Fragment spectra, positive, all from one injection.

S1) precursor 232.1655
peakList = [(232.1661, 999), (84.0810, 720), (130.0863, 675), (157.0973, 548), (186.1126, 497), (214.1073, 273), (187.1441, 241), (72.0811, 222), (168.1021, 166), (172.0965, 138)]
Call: Best ion formula, uncertain: C10H22N3O3+. Estimated probability 0.75. It comes off at 0.3 min.
Annotated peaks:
72.0811 = C4H10N+
84.0810 = C5H10N+
130.0863 = C6H12NO2+
157.0973 = C7H13N2O2+ (C3H9NO lost)
168.1021 = C9H14NO2+ (CH8N2O lost)
172.0965 = C8H14NO3+ (C2H8N2 lost)
186.1126 = C9H16NO3+ (CH6N2 lost)
187.1441 = C9H19N2O2+ (CH3NO lost)
232.1661 = C10H22N3O3+ precursor

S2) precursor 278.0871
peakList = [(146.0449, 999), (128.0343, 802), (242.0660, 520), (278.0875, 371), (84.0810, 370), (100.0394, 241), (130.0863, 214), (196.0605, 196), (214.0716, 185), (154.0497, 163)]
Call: [M+H]+ of C10H15NO8; a weak lead is 2-(1,3-dicarboxypropylamino)pentanedioic acid, O=C(O)CCC(NC(CCC(=O)O)C(=O)O)C(=O)O or something close to it. Estimated probability 0.51. It comes off at 0.3 min.
Annotated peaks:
84.0810 = C5H10N+
100.0394 = C4H6NO2+
128.0343 = C5H6NO3+
130.0863 = C6H12NO2+
146.0449 = C5H8NO4+
154.0497 = C7H8NO3+
196.0605 = C9H10NO4+ (CH6O4 lost)
214.0716 = C9H12NO5+ (CH2O2 + H2O lost)
242.0660 = C10H12NO6+ (2 H2O lost)
278.0875 = C10H16NO8+ precursor
Candidates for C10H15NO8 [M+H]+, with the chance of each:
2-(1,3-dicarboxypropylamino)pentanedioic acid, O=C(O)CCC(NC(CCC(=O)O)C(=O)O)C(=O)O, p=0.21
O=C(O)CCCC(NC(CC(=O)O)C(=O)O)C(=O)O, p=0.07
other, p=0.72

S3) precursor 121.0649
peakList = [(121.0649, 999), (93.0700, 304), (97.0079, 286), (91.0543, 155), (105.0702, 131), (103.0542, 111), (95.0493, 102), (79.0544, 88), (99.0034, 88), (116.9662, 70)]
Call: Ion formula C8H9O+; adduct and structure open. May be an in-source fragment. It comes off at 2.5 min.

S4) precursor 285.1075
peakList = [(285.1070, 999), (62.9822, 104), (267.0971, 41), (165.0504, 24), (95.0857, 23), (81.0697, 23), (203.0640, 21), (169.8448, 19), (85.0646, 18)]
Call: Neutral losses: H2O to 267.0971. By mass alone: 95.0857 C7H11+, 85.0646 C5H9O+, 81.0697 C6H9+. Formula: undetermined. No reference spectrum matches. It comes off at 3.0 min.

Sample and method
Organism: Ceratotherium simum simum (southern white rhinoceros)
Mass spectrometer: Q Exactive
Extract: methanol-water (1:1)
Health: healthy
Setting: zoo
Material: feces
Latitude and longitude as deposited: 32.88 N, 117.23 W
Method: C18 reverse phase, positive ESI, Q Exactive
Sex: female
Title: SD Zoo - Rhino fecal samples 2019
Keywords: Rhino, fecal
